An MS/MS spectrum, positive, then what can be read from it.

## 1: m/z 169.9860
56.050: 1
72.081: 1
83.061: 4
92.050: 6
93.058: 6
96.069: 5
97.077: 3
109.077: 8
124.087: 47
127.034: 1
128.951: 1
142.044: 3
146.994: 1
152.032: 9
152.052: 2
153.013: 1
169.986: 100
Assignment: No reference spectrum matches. Formula: undetermined. tR 22 s.

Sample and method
Organism or sample type: Mus musculus
MS platform: Q Exactive Plus
Latitude and longitude as deposited: 35.19 N, 97.44 W
Method: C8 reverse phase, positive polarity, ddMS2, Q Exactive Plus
Material: lung tissue
Health: influenza
Treatment: influenza A virus infection
Extract: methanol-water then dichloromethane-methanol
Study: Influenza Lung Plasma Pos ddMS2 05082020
